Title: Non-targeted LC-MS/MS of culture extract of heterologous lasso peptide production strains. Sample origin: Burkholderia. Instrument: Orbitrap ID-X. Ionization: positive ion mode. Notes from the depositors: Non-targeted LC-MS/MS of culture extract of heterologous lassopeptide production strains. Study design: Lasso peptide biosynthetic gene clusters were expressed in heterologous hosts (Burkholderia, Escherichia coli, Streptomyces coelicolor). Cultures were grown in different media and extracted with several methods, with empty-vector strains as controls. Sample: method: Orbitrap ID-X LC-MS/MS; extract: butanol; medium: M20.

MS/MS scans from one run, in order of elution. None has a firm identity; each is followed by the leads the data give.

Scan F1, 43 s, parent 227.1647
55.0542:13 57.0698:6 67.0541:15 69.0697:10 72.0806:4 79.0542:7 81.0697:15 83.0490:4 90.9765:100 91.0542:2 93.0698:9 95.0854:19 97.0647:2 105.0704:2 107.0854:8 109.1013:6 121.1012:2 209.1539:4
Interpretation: The ion is C13H23O3+. Much of the strong signal is not assigned to this ion.

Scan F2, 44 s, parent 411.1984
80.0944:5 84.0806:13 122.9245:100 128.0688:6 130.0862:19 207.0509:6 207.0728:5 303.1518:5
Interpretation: Low-mass fragments fit 130.0862 C6H12NO2+, 84.0806 C5H10N+.

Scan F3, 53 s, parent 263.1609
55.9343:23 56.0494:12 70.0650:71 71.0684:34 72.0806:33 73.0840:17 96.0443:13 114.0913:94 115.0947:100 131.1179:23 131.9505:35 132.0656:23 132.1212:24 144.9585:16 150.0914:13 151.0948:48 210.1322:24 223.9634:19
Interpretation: The ion is C11H23N2O5+. A better scan would help confirm this. Much of the strong signal is not assigned to this ion.

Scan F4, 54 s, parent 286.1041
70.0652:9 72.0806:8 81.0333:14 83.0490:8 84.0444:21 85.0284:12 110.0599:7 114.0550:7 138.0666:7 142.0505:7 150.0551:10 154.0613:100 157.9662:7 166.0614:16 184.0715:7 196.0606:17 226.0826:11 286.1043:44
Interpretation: Ion formula probably C11H16N3O6+.
Peak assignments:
  m/z 286.1043 C11H16N3O6+ (precursor)
  m/z 226.0826 C9H12N3O4+
  m/z 196.0606 C9H10NO4+
  m/z 184.0715 C7H10N3O3+
  m/z 166.0614 C7H8N3O2+
  m/z 154.0613 C6H8N3O2+
  m/z 150.0551 C8H8NO2+
  m/z 142.0505 C6H8NO3+
  m/z 138.0666 C6H8N3O+
  m/z 114.0550 C5H8NO2+
  m/z 110.0599 C6H8NO+
  m/z 85.0284 C4H5O2+
  m/z 84.0444 C4H6NO+
  m/z 83.0490 C5H7O+
  m/z 81.0333 C5H5O+
  m/z 72.0806 C4H10N+
  m/z 70.0652 C4H8N+

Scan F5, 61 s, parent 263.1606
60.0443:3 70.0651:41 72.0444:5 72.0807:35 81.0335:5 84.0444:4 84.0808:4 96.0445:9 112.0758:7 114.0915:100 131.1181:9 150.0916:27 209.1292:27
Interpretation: C11H23N2O5+; most likely C11H22N2O5 as [M+H]+. No structure assigned.
Peak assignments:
  m/z 209.1292 C11H17N2O2+
  m/z 150.0916 C9H12NO+
  m/z 131.1181 C6H15N2O+
  m/z 114.0915 C6H12NO+
  m/z 112.0758 C6H10NO+
  m/z 96.0445 C5H6NO+
  m/z 84.0444 C4H6NO+
  m/z 81.0335 C5H5O+
  m/z 72.0807 C4H10N+
  m/z 72.0444 C3H6NO+
  m/z 70.0651 C4H8N+

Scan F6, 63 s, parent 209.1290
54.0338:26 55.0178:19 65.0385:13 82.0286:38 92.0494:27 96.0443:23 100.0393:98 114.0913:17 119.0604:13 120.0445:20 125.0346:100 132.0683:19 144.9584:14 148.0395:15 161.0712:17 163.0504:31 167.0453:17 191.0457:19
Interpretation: The ion is C11H17N2O2+. A better scan would help confirm this.
Peak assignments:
  m/z 161.0712 C9H9N2O+
  m/z 132.0683 C8H8N2+•
  m/z 125.0346 C5H5N2O2+
  m/z 120.0445 C7H6NO+
  m/z 119.0604 C7H7N2+
  m/z 114.0913 C6H12NO+
  m/z 100.0393 C4H6NO2+
  m/z 96.0443 C5H6NO+
  m/z 92.0494 C6H6N+
  m/z 82.0286 C4H4NO+
  m/z 65.0385 C5H5+
  m/z 55.0178 C3H3O+
  m/z 54.0338 C3H4N+

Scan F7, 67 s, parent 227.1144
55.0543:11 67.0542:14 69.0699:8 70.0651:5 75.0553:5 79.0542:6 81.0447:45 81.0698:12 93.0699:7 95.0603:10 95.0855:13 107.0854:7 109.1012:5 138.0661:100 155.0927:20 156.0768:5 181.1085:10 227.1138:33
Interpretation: C9H15N4O3+; most likely C9H14N4O3 as [M+H]+. No structure assigned.
Peak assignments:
  m/z 227.1138 C9H15N4O3+ (precursor)
  m/z 181.1085 C8H13N4O+
  m/z 156.0768 C6H10N3O2+
  m/z 155.0927 C6H11N4O+
  m/z 138.0661 C6H8N3O+
  m/z 95.0855 C7H11+
  m/z 95.0603 C5H7N2+
  m/z 93.0699 C7H9+
  m/z 81.0698 C6H9+
  m/z 81.0447 C4H5N2+
  m/z 79.0542 C6H7+
  m/z 75.0553 C2H7N2O+
  m/z 70.0651 C4H8N+
  m/z 69.0699 C5H9+
  m/z 67.0542 C5H7+
  m/z 55.0543 C4H7+

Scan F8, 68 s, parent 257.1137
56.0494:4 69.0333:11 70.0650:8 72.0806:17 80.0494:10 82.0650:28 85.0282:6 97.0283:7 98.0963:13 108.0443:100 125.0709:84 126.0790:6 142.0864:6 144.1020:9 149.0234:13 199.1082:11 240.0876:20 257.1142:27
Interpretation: [M+H]+ of C11H16N2O5; best candidate, uncertain: 1-(beta-Ribofuranosyl)-1,4-dihydronicotinamide, NC(=O)C1=CN(C2OC(CO)C(O)C2O)C=CC1.
Ranked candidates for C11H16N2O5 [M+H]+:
  1-(beta-Ribofuranosyl)-1,4-dihydronicotinamide, NC(=O)C1=CN(C2OC(CO)C(O)C2O)C=CC1, p=0.50
  other, p=0.50
Peak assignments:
  m/z 257.1142 C11H17N2O5+ (precursor)
  m/z 240.0876 C11H14NO5+
  m/z 199.1082 C9H15N2O3+
  m/z 149.0234 C8H5O3+
  m/z 144.1020 C7H14NO2+
  m/z 142.0864 C7H12NO2+
  m/z 125.0709 C6H9N2O+
  m/z 108.0443 C6H6NO+
  m/z 98.0963 C6H12N+
  m/z 97.0283 C5H5O2+
  m/z 85.0282 C4H5O2+
  m/z 82.0650 C5H8N+
  m/z 80.0494 C5H6N+
  m/z 72.0806 C4H10N+
  m/z 70.0650 C4H8N+
  m/z 69.0333 C4H5O+
  m/z 56.0494 C3H6N+

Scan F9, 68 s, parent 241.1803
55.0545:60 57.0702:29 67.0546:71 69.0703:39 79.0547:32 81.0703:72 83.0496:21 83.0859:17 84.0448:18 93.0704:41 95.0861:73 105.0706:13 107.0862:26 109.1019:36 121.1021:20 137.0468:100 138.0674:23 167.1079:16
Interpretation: Low-mass fragments fit 109.1019 C8H13+, 107.0862 C8H11+, 95.0861 C7H11+, 93.0704 C7H9+, 83.0859 C6H11+, 83.0496 C5H7O+, 81.0703 C6H9+, 79.0547 C6H7+, 69.0703 C5H9+, 67.0546 C5H7+, 57.0702 C4H9+, 55.0545 C4H7+.

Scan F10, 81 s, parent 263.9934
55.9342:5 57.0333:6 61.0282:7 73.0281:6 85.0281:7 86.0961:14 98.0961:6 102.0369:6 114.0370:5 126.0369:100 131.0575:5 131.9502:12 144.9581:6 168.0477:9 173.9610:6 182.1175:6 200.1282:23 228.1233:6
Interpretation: Likely inorganic or metal-containing ion. A better scan would help confirm this.

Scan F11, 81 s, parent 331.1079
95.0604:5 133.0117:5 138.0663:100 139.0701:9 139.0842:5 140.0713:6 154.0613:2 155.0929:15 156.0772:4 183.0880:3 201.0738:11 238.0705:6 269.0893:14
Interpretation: Low-mass fragments fit 155.0929 C6H11N4O+, 140.0713 C7H10NO2+, 138.0663 C6H8N3O+. Ranked ion formulas (unconfirmed): C12H19N4O5S+ (score 0.15, explains 82%).

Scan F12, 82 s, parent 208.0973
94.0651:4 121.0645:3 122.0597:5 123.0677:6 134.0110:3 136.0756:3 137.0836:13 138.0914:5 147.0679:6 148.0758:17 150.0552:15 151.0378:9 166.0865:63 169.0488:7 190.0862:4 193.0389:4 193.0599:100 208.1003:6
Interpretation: The ion is C11H14NO3+.
Peak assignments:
  m/z 166.0865 C9H12NO2+
  m/z 150.0552 C8H8NO2+
  m/z 148.0758 C9H10NO+
  m/z 138.0914 C8H12NO+
  m/z 137.0836 C8H11NO+•
  m/z 122.0597 C7H8NO+

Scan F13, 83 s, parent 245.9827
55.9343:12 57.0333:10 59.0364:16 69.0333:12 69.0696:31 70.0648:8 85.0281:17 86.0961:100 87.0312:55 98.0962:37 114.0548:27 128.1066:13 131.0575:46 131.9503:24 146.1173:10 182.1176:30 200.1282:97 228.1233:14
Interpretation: Unassigned.

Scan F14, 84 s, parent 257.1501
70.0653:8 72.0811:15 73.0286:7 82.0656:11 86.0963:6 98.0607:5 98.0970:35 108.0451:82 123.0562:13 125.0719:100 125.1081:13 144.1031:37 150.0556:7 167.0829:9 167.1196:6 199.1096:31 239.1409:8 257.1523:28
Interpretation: Ion formula probably C12H21N2O4+. A better scan would help confirm this.
Peak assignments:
  m/z 257.1523 C12H21N2O4+ (precursor)
  m/z 125.1081 C7H13N2+
  m/z 125.0719 C6H9N2O+
  m/z 123.0562 C6H7N2O+
  m/z 108.0451 C6H6NO+
  m/z 98.0970 C6H12N+
  m/z 98.0607 C5H8NO+
  m/z 86.0963 C5H12N+
  m/z 82.0656 C5H8N+
  m/z 73.0286 C3H5O2+
  m/z 72.0811 C4H10N+
  m/z 70.0653 C4H8N+

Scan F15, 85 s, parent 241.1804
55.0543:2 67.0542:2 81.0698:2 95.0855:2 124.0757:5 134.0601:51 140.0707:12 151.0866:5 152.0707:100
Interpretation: The ion is C14H25O3+. A better scan would help confirm this. Much of the strong signal is not assigned to this ion.
